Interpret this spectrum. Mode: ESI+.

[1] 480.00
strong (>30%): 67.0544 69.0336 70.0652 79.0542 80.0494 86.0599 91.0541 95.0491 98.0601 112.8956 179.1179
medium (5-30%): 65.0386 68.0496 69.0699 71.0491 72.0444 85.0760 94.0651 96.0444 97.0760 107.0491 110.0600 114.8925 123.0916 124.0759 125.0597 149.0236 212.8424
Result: Small ions: 125.0597 C7H9O2+, 124.0759 C7H10NO+, 123.0916 C7H11N2+, 110.0600 C6H8NO+, 107.0491 C7H7O+, 98.0601 C5H8NO+, 97.0760 C5H9N2+, 96.0444 C5H6NO+, 95.0491 C6H7O+, 94.0651 C6H8N+, 91.0541 C7H7+, 86.0599 C4H8NO+, 85.0760 C4H9N2+, 80.0494 C5H6N+, 79.0542 C6H7+, 72.0444 C3H6NO+, 71.0491 C4H7O+, 70.0652 C4H8N+, 69.0699 C5H9+, 69.0336 C4H5O+, 68.0496 C4H6N+, 67.0544 C5H7+, 65.0386 C5H5+. RT = 154 s

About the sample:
Source given for the study: Water
Preparation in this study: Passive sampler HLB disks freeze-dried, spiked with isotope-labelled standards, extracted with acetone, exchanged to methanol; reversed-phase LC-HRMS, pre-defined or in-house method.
Material: drinking water passive sampler extract
Method: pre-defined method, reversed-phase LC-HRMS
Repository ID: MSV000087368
